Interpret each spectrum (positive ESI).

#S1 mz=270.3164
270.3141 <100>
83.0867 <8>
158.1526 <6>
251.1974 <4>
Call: Ion formula probably C18H40N+. A better scan would help confirm this. It comes off at 9.4 min.

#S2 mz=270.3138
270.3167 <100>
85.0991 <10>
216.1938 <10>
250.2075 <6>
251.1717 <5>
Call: Ion formula probably C18H40N+. A better scan would help confirm this. It comes off at 9.5 min.

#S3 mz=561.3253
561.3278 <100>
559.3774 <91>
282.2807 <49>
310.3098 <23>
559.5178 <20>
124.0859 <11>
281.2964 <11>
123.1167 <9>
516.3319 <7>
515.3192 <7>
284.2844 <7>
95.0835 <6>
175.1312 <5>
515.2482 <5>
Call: Low-mass fragments fit 124.0859 C6H10N3+, 123.1167 C9H15+. It comes off at 9.5 min.

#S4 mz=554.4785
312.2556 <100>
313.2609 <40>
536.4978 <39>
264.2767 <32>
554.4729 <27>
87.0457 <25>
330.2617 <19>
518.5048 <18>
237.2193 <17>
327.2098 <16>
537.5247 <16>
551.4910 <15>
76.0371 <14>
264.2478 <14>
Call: Ion formula probably C33H64NO5+. It comes off at 9.5 min.

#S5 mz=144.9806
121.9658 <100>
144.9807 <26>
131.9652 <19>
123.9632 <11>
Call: Likely inorganic or metal-containing ion. Estimated probability 0.80. It comes off at 9.6 min.

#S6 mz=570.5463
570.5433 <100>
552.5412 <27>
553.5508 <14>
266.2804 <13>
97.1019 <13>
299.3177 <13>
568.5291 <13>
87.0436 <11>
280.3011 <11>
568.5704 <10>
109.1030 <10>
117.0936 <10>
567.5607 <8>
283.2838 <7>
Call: Ion formula probably C35H72NO4+. It comes off at 9.6 min.

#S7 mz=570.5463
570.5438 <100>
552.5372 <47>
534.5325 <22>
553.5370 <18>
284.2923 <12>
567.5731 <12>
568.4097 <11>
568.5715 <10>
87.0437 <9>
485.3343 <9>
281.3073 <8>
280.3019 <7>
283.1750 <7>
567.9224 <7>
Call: Probably Cer 35:0;O3, C35H71NO4, as [M+H]+. It comes off at 9.7 min.

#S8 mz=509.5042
509.5049 <100> "C32H65N2O2+ precursor"
282.2803 <66> "C18H36NO+"
254.2477 <46> "C16H32NO+"
299.3059 <24> "C18H39N2O+"
253.2686 <16>
283.2846 <12>
281.3031 <11>
226.2135 <11>
117.0882 <7>
507.4055 <6>
101.0585 <6>
327.2065 <6>
271.2719 <6>
255.2533 <6>
Call: Ion formula probably C32H65N2O2+. Estimated probability 0.57. It comes off at 9.7 min.

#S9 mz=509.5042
509.5061 <100> "C32H65N2O2+ precursor"
254.2489 <70> "C16H32NO+"
282.2796 <68> "C18H36NO+"
271.2766 <17>
283.2822 <15>
253.2622 <14> "C16H33N2+"
281.2955 <9> "C18H37N2+"
255.2521 <9>
299.3101 <8>
311.3124 <4>
507.3225 <4>
284.2859 <4>
226.2192 <4>
491.4912 <4> "C32H63N2O+ (loss of H2O)"
Call: Ion formula probably C32H65N2O2+. A better scan would help confirm this. Estimated probability 0.77. It comes off at 9.7 min.
Ranked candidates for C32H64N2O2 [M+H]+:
  N-[2-(tetradecanoylamino)ethyl]hexadecanamide, CCCCCCCCCCCCCCCC(=O)NCCNC(=O)CCCCCCCCCCCCC 11%
  N-[4-(tetradecanoylamino)butyl]tetradecanamide, CCCCCCCCCCCCCC(=O)NCCCCNC(=O)CCCCCCCCCCCCC 3%
  something else 86%

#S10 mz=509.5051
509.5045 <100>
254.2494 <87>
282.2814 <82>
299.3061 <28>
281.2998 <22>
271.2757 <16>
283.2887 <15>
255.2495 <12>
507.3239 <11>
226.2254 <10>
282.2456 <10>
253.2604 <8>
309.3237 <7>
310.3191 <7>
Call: Ion formula probably C32H65N2O2+. A better scan would help confirm this. It comes off at 9.7 min.

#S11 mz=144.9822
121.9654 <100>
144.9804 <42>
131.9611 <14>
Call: Ion formula probably C5H2N2NaS+. A better scan would help confirm this. Some main peaks are unassigned, so the spectrum may be mixed. It comes off at 9.8 min.

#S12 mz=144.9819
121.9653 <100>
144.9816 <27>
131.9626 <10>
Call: Likely inorganic or metal-containing ion. Estimated probability 0.80. It comes off at 9.9 min.

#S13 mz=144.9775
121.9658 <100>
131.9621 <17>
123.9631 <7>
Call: Likely inorganic or metal-containing ion. A better scan would help confirm this. Estimated probability 0.65. It comes off at 10.0 min.

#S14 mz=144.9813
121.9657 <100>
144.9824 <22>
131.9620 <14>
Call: Likely inorganic or metal-containing ion. Estimated probability 0.80. It comes off at 10.0 min.

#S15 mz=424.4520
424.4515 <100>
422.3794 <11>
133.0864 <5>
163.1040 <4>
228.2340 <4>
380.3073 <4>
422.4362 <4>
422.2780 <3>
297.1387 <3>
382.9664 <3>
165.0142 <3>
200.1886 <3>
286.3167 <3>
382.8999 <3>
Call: Ion formula probably C28H58NO+. A better scan would help confirm this. It comes off at 10.0 min.

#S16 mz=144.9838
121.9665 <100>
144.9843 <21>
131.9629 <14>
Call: Ion formula probably C5H2N2NaS+. A better scan would help confirm this. Some main peaks are unassigned, so the spectrum may be mixed. It comes off at 10.0 min.

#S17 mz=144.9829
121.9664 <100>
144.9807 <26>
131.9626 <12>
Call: Likely inorganic or metal-containing ion. Estimated probability 0.80. It comes off at 10.0 min.

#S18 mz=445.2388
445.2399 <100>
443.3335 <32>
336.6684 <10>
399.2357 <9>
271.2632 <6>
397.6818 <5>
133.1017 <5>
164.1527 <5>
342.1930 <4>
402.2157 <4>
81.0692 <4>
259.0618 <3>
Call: Low-mass fragments fit 133.1017 C10H13+, 81.0692 C6H9+. It comes off at 10.0 min.

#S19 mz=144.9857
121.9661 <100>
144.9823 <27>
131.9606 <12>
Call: Ion formula probably C5H2N2NaS+. Some main peaks are unassigned, so the spectrum may be mixed. It comes off at 10.1 min.

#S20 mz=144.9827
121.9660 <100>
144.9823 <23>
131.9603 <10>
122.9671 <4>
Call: Likely inorganic or metal-containing ion. Estimated probability 0.80. It comes off at 10.1 min.

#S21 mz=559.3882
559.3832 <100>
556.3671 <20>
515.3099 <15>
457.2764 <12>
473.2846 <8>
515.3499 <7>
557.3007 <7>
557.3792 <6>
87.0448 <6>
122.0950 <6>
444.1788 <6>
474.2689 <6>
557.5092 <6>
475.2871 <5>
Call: Low-mass fragments fit 87.0448 C4H7O2+. It comes off at 10.1 min.

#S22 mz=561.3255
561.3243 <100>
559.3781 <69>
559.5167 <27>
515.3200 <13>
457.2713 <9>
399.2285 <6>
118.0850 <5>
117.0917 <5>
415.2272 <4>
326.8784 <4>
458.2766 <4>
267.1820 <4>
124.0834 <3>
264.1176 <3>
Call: Losses from the precursor: CH2O2 to 515.3200. Low-mass fragments fit 118.0850 C5H12NO2+, 117.0917 C6H13O2+. It comes off at 10.2 min.

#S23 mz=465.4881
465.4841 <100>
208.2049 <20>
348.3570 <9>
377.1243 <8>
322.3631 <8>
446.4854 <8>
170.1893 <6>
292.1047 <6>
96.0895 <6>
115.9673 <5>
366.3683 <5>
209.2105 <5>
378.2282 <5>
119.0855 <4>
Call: Low-mass fragments fit 170.1893 C11H24N+, 119.0855 C9H11+. It comes off at 10.2 min.

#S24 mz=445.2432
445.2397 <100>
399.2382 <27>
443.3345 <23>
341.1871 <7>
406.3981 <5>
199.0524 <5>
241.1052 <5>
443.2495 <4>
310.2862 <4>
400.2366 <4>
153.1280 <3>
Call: Losses from the precursor: CH2O2 to 399.2382. Low-mass fragments fit 153.1280 C10H17O+. It comes off at 10.3 min.

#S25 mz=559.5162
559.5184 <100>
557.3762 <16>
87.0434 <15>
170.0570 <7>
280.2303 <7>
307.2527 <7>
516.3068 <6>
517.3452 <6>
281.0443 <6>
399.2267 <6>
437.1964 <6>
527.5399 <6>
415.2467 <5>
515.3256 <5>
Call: Composition C34H68N2NaO2+; not identified further. Another ion of the same compound would help confirm this. It comes off at 10.4 min.

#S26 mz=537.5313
282.2800 <100> "C18H36NO+"
281.2959 <22> "C18H37N2+"
537.5336 <20> "C34H69N2O2+ precursor"
283.2877 <19>
311.3276 <9>
284.2856 <9>
299.3045 <8> "C18H39N2O+"
489.8057 <8>
228.9274 <6>
250.2525 <6> "C17H32N+"
422.9995 <6>
282.2259 <6>
254.2465 <5> "C16H32NO+"
136.1191 <5>
Call: [M+H]+ of C34H68N2O2; a weak lead is N-[2-(hexadecanoylamino)ethyl]hexadecanamide, CCCCCCCCCCCCCCCC(=O)NCCNC(=O)CCCCCCCCCCCCCCC or something close to it. A better scan would help confirm this. Estimated probability 0.62. It comes off at 10.4 min.
Ranked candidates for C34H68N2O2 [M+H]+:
  N-[2-(hexadecanoylamino)ethyl]hexadecanamide, CCCCCCCCCCCCCCCC(=O)NCCNC(=O)CCCCCCCCCCCCCCC 62%
  something else 38%

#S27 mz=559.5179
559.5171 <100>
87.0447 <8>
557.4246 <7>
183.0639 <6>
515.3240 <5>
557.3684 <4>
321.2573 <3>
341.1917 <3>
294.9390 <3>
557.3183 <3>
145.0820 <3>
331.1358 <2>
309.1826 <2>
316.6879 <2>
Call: Ion formula probably C34H68N2NaO2+. Another ion of the same compound would help confirm this. It comes off at 10.4 min.

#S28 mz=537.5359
282.2789 <100> "C18H36NO+"
537.5328 <33> "C34H69N2O2+ precursor"
299.3095 <21>
281.2945 <12> "C18H37N2+"
283.2789 <9>
300.3082 <8>
Call: [M+H]+ of C34H68N2O2; a weak lead is N-[2-(hexadecanoylamino)ethyl]hexadecanamide, CCCCCCCCCCCCCCCC(=O)NCCNC(=O)CCCCCCCCCCCCCCC or something close to it. Class: Fatty Acyls. A better scan would help confirm this. Estimated probability 0.63. It comes off at 10.4 min.
Ranked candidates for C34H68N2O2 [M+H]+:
  N-[2-(hexadecanoylamino)ethyl]hexadecanamide, CCCCCCCCCCCCCCCC(=O)NCCNC(=O)CCCCCCCCCCCCCCC 63%
  something else 37%

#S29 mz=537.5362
282.2788 <100> "C18H36NO+"
537.5353 <86> "C34H69N2O2+ precursor"
283.2816 <24>
299.3049 <24> "C18H39N2O+"
281.2959 <22> "C18H37N2+"
300.3121 <6>
Call: [M+H]+ of C34H68N2O2; a weak lead is N-[2-(hexadecanoylamino)ethyl]hexadecanamide, CCCCCCCCCCCCCCCC(=O)NCCNC(=O)CCCCCCCCCCCCCCC or something close to it. A better scan would help confirm this. Estimated probability 0.63. It comes off at 10.4 min.
Ranked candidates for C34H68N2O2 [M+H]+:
  N-[2-(hexadecanoylamino)ethyl]hexadecanamide, CCCCCCCCCCCCCCCC(=O)NCCNC(=O)CCCCCCCCCCCCCCC 63%
  something else 37%

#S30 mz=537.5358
282.2802 <100> "C18H36NO+"
537.5359 <95> "C34H69N2O2+ precursor"
299.3066 <29> "C18H39N2O+"
283.2832 <21>
281.2962 <20> "C18H37N2+"
Call: [M+H]+ of C34H68N2O2; a weak lead is N-[2-(hexadecanoylamino)ethyl]hexadecanamide, CCCCCCCCCCCCCCCC(=O)NCCNC(=O)CCCCCCCCCCCCCCC or something close to it. Estimated probability 0.68. It comes off at 10.5 min.
Ranked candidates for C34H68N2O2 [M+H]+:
  N-[2-(hexadecanoylamino)ethyl]hexadecanamide, CCCCCCCCCCCCCCCC(=O)NCCNC(=O)CCCCCCCCCCCCCCC 68%
  something else 32%

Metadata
Source: Homo sapiens
Acquired on: maXis impact HD
Preparation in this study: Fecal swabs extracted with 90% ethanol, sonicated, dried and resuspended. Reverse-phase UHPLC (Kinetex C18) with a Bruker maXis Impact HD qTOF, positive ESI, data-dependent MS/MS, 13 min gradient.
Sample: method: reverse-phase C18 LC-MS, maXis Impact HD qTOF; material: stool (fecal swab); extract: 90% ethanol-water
Dataset: American Gut Phase 1 - Metabolomics
Tags: human, stool, fecal, metabolome
